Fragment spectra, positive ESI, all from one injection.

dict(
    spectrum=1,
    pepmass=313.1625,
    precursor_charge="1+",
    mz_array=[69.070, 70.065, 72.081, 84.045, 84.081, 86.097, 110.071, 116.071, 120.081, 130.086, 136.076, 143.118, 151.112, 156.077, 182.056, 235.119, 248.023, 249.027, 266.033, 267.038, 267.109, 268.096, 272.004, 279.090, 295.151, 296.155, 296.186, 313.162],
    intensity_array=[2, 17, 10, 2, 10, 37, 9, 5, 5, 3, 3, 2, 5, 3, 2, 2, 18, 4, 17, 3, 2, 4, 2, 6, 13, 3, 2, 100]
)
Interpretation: Losses from the precursor: H2O to 295.151, C6H10O5 to 151.112. By mass alone: 86.097 C5H12N+, 84.081 C5H10N+, 70.065 C4H8N+. Often a marker: 86.097 (leucine or isoleucine immonium), 84.081 (lysine or pipecolate immonium), 70.065 (proline immonium); isomers are possible. It comes off at 2.1 min.

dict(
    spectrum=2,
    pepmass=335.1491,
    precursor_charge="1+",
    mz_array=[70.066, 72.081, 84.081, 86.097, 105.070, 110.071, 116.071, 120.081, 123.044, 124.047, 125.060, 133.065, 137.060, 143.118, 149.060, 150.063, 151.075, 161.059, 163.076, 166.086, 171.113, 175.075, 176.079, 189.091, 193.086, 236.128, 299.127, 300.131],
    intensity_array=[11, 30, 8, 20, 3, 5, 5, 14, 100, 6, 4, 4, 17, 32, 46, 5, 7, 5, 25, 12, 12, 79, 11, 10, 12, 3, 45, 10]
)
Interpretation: Losses from the precursor: 2 H2O to 299.127. By mass alone: 120.081 C8H10N+, 86.097 C5H12N+, 72.081 C4H10N+. Often a marker: 86.097 (leucine or isoleucine immonium); isomers are possible. It comes off at 2.2 min.

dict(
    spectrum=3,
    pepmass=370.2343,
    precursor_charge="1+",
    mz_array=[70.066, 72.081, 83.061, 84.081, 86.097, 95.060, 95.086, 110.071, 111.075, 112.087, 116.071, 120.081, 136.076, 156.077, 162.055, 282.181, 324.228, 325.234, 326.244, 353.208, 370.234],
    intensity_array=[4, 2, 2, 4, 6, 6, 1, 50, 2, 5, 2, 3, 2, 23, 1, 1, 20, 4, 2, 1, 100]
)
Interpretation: Losses from the precursor: CH2O2 to 324.228. Assigned ions: 324.228 C17H30N3O3+, 156.077 C6H10N3O2+, 110.071 C5H8N3+. Best ion formula, uncertain: C18H32N3O5+. Confidence 0.84. It comes off at 2.2 min.

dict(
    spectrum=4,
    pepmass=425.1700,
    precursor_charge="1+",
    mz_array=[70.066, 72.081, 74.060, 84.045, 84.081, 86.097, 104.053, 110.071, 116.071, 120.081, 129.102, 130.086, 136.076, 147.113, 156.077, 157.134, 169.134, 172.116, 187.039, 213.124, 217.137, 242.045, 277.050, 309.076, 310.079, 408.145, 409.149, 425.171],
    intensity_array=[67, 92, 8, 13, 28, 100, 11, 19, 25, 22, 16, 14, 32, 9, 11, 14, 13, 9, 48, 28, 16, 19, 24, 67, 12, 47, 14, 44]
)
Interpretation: Losses from the precursor: NH3 to 408.145. Tentative formulas, best first: C23H25N2O6+ (96% of fragment height); C15H29N4O8S+ (100% of fragment height). Assuming C23H25N2O6+: fragment formulas: 408.145 C23H22NO6+, 309.076 C18H13O5+, 187.039 C11H7O3+, 86.097 C5H12N+, 72.081 C4H10N+, 70.066 C4H8N+. It comes off at 2.2 min.

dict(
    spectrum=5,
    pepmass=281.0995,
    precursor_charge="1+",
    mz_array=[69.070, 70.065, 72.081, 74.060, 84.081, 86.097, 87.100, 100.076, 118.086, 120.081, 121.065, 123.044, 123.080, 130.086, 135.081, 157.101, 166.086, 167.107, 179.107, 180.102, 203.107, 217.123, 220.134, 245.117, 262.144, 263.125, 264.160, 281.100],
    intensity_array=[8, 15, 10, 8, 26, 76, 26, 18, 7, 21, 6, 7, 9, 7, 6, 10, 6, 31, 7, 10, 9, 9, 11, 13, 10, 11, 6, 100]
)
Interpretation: Best ion formula, uncertain: C10H21N2O3S2+. This spectrum alone may not be enough to confirm it. Confidence 0.56. It comes off at 2.2 min.
Structure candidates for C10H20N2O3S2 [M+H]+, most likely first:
- H-met-met-oh, CSCCC(N)C(=O)NC(CCSC)C(=O)O (0.41)
- other (0.59)

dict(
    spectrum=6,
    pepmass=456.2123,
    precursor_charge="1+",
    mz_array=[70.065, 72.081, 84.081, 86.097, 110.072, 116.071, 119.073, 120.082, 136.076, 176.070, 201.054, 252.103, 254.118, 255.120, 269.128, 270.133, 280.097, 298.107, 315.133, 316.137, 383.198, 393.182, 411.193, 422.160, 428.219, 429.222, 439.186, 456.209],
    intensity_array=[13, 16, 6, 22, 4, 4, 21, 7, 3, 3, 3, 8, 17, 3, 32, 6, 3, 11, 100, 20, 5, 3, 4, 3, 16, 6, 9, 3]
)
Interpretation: Losses from the precursor: CO to 428.219. Fragments: 428.219 C23H30N3O5+, 315.133 C17H19N2O4+, 269.128 C16H17N2O2+, 254.118 C16H16NO2+, 86.097 C5H12N+, 72.081 C4H10N+. [M+H]+ of C24H29N3O6; a weak lead is Renieramide, CC(C)CC1NC(=O)C(N)Cc2ccc(O)c(c2)Oc2ccc(cc2)CC(C(=O)O)NC1=O or something close to it. Confidence 0.52. It comes off at 2.2 min.
Structure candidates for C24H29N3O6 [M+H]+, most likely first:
- Renieramide, CC(C)CC1NC(=O)C(N)Cc2ccc(O)c(c2)Oc2ccc(cc2)CC(C(=O)O)NC1=O (0.41)
- CCC(C)C1NC(=O)C(N)Cc2ccc(O)c(c2)Oc2ccc(cc2)CC(C(=O)O)NC1=O (in silico) (0.03)
- other (0.56)

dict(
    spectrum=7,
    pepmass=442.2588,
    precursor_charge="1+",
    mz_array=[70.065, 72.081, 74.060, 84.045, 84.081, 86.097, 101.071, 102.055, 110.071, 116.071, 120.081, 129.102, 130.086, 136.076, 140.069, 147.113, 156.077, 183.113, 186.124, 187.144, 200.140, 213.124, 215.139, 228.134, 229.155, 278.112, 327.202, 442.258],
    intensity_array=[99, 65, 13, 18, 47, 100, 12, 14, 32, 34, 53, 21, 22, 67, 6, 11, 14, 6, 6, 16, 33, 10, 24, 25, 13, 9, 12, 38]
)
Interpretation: By mass alone: 86.097 C5H12N+, 72.081 C4H10N+, 70.065 C4H8N+. Often a marker: 86.097 (leucine or isoleucine immonium), 70.065 (proline immonium); isomers are possible. It comes off at 2.2 min.

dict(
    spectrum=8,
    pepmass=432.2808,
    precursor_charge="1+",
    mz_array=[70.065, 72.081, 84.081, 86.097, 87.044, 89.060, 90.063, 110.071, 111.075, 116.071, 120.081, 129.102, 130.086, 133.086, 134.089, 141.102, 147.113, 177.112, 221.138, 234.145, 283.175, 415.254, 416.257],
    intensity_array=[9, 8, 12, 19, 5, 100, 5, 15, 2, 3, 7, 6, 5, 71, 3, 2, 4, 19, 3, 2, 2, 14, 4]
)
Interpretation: Losses from the precursor: NH3 to 415.254. Fragments: 415.254 C18H39O10+, 177.112 C8H17O4+, 133.086 C6H13O3+, 89.060 C4H9O2+, 87.044 C4H7O2+. [M+NH4]+ of C18H38O10, probably Nonaethylene glycol, OCCOCCOCCOCCOCCOCCOCCOCCOCCO. Class: Organooxygen compounds. Confidence 0.83. It comes off at 2.2 min.
Structure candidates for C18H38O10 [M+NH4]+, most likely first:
- Nonaethylene glycol, OCCOCCOCCOCCOCCOCCOCCOCCOCCO (0.83)
- other (0.17)

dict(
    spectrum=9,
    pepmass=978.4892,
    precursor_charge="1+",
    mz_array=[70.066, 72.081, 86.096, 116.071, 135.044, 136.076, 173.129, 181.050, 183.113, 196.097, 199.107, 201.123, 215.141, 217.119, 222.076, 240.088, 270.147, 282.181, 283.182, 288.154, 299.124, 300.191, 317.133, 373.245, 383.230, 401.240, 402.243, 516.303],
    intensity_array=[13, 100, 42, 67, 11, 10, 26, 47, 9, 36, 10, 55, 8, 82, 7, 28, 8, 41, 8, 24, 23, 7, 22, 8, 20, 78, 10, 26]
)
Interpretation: By mass alone: 116.071 C5H10NO2+, 86.096 C5H12N+, 72.081 C4H10N+. Often a marker: 86.096 (leucine or isoleucine immonium); isomers are possible. It comes off at 2.2 min.

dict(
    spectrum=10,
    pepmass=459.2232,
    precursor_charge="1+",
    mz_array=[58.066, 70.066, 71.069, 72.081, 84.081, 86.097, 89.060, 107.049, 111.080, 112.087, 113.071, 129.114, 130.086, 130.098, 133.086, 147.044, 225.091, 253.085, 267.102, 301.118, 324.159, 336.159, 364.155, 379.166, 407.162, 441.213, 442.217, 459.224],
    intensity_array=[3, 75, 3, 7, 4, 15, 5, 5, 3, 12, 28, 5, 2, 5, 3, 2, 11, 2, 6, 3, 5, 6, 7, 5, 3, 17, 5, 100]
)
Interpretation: Losses from the precursor: H2O to 441.213. Tentative formulas, best first: C23H31N4O6+ (96% of fragment height). The first would be C23H30N4O6 as [M+H]+. Assuming C23H31N4O6+: main product ions: 441.213 C23H29N4O5+, 113.071 C5H9N2O+, 70.066 C4H8N+. It comes off at 2.2 min.

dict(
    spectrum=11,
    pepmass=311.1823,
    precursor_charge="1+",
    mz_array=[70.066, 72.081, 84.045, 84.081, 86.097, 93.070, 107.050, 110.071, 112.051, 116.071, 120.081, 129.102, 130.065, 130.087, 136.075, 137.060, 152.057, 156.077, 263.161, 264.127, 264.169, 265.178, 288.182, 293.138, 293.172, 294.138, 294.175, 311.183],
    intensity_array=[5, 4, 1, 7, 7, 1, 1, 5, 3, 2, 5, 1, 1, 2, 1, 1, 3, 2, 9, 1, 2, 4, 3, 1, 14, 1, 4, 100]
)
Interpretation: Losses from the precursor: H2O to 293.172, CH2O2 to 265.178. By mass alone: 86.097 C5H12N+, 84.081 C5H10N+, 70.066 C4H8N+. Often a marker: 86.097 (leucine or isoleucine immonium), 84.081 (lysine or pipecolate immonium), 70.066 (proline immonium); isomers are possible. It comes off at 2.3 min.

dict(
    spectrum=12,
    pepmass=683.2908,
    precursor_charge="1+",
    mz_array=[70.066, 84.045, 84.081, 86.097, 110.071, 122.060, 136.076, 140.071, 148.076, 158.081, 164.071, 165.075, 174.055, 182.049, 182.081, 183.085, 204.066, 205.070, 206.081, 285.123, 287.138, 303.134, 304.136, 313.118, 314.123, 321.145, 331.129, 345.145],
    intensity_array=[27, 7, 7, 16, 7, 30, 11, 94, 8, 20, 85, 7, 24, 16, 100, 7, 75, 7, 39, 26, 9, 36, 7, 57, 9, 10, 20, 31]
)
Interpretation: By mass alone: 86.097 C5H12N+, 84.081 C5H10N+, 70.066 C4H8N+. Often a marker: 86.097 (leucine or isoleucine immonium), 70.066 (proline immonium); isomers are possible. It comes off at 2.3 min.

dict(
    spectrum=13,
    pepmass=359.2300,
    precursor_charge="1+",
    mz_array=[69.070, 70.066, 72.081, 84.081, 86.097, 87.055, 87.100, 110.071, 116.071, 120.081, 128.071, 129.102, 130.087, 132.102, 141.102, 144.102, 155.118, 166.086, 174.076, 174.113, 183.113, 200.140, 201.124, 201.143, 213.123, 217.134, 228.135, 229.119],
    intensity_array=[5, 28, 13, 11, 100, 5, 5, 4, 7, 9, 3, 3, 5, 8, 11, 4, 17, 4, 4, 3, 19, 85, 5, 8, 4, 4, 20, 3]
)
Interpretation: Peaks explained: 228.135 C10H18N3O3+, 200.140 C9H18N3O2+, 183.113 C9H15N2O2+, 155.118 C8H15N2O+, 86.097 C5H12N+, 70.066 C4H8N+. [M+H]+ of C16H30N4O5; a weak lead is Asn-Leu-Ile, CCC(C)C(NC(=O)C(CC(C)C)NC(=O)C(N)CC(N)=O)C(=O)O or something close to it. Confidence 0.52. It comes off at 2.3 min.

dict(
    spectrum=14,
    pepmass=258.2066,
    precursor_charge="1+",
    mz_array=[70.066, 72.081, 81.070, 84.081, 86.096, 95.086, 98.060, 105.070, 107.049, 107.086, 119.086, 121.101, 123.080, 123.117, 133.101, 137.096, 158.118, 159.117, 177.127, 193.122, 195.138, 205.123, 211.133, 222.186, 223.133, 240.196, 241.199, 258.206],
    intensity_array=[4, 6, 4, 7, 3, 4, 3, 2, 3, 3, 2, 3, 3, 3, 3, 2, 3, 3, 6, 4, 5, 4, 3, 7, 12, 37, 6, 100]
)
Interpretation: Losses from the precursor: H2O to 240.196, 2 H2O to 222.186. Fragment formulas: 240.196 C14H26NO2+, 222.186 C14H24NO+, 84.081 C5H10N+, 72.081 C4H10N+. Best ion formula, uncertain: C14H28NO3+. Confidence 0.80. It comes off at 2.3 min.

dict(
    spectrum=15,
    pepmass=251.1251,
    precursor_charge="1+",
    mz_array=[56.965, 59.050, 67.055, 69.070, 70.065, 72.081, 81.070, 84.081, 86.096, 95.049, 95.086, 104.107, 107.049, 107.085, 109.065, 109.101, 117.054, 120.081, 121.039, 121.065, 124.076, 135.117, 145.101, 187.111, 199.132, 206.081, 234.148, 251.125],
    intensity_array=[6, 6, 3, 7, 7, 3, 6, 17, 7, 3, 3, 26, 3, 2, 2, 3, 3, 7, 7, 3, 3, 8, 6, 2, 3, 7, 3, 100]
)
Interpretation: By mass alone: 135.117 C10H15+, 104.107 C5H14NO+, 84.081 C5H10N+. Often a marker: 104.107 (choline), 84.081 (lysine or pipecolate immonium); isomers are possible. It comes off at 2.3 min.

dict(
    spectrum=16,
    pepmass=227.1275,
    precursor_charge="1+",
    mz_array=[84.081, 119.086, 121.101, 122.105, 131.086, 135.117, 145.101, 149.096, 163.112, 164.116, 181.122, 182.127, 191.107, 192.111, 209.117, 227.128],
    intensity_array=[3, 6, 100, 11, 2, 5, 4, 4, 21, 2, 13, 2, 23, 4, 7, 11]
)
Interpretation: Losses from the precursor: 2 H2O to 191.107, CH2O2 to 181.122, CH2O2 + H2O to 163.112. Fragment formulas: 209.117 C12H17O3+, 191.107 C12H15O2+, 181.122 C11H17O2+, 163.112 C11H15O+. C12H19O4+; most likely C12H18O4 as [M+H]+. No structure assigned. Confidence 0.71. It comes off at 2.3 min.
Structure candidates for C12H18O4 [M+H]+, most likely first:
- 12-hydroxyjasmonic acid, O=C(O)CC1CCC(=O)C1CC=CCCO (0.14)
- 5-[4-(5-oxooxolan-2-yl)butyl]oxolan-2-one, O=C1CCC(CCCCC2CCC(=O)O2)O1 (0.14)
- other (0.72)

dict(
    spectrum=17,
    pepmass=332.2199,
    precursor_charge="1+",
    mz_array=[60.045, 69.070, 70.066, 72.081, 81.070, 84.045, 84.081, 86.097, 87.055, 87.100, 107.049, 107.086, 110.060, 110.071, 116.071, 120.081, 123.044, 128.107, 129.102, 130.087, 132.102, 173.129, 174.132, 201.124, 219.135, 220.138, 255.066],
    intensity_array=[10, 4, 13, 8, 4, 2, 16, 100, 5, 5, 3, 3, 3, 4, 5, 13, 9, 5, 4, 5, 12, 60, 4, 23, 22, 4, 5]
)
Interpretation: Main product ions: 219.135 C9H19N2O4+, 201.124 C9H17N2O3+, 173.129 C8H17N2O2+, 120.081 C8H10N+, 86.097 C5H12N+, 84.081 C5H10N+. [M+H]+ of C15H29N3O5; a weak lead is Leu-Ser-Ile, CCC(C)C(NC(=O)C(CO)NC(=O)C(N)CC(C)C)C(=O)O or something close to it. Confidence 0.50. It comes off at 2.3 min.
Structure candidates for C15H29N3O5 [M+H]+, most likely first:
- Ile-Ser-Ile, CCC(C)C(N)C(=O)NC(CO)C(=O)NC(C(=O)O)C(C)CC (0.11)
- Leu-Ser-Leu, CC(C)CC(N)C(=O)NC(CO)C(=O)NC(CC(C)C)C(=O)O (0.06)
- Ile-Ser-Leu, CCC(C)C(N)C(=O)NC(CO)C(=O)NC(CC(C)C)C(=O)O (0.04)
- Leu-Ser-Ile, CCC(C)C(NC(=O)C(CO)NC(=O)C(N)CC(C)C)C(=O)O (0.04)
- other (0.75)

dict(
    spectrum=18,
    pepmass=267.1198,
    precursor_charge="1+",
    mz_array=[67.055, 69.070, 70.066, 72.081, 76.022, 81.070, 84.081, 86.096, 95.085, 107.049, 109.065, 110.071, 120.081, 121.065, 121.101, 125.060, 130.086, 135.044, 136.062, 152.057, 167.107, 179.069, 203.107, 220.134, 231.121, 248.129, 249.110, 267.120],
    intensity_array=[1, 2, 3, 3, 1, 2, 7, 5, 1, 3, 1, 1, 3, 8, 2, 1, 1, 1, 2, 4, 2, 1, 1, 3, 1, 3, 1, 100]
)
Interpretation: Losses from the precursor: H2O to 249.110. By mass alone: 86.096 C5H12N+, 84.081 C5H10N+, 70.066 C4H8N+. Often a marker: 86.096 (leucine or isoleucine immonium), 84.081 (lysine or pipecolate immonium), 70.066 (proline immonium); isomers are possible. It comes off at 2.3 min.

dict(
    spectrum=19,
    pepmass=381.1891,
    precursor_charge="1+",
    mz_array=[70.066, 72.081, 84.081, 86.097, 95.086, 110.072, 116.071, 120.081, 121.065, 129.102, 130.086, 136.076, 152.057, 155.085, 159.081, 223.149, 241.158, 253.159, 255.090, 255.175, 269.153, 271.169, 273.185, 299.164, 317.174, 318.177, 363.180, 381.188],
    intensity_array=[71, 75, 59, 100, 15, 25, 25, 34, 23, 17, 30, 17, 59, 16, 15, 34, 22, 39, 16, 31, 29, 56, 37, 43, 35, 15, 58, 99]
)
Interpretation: Losses from the precursor: H2O to 363.180, CH2O2 + H2O to 317.174. By mass alone: 86.097 C5H12N+, 72.081 C4H10N+, 70.066 C4H8N+. Often a marker: 86.097 (leucine or isoleucine immonium), 70.066 (proline immonium); isomers are possible. Tentative formulas, best first: C21H25N4O3+ (100% of fragment height). It comes off at 2.3 min.

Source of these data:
Species: Mus musculus
Acquired on: Q Exactive
Preparation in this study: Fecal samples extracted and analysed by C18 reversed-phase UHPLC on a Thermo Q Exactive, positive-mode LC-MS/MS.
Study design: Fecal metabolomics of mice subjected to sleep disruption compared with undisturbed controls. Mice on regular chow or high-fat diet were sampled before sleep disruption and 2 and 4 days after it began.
Method: C18 RP UHPLC, Q Exactive, positive mode
Time: day 2 of sleep disruption
Latitude and longitude as deposited: 42.06 N, 87.67 W
Medium: regular chow diet
Strain: C57BL/6N
Material: feces
Treatment: control (no sleep disruption)
Data set: ONR MouseStudy
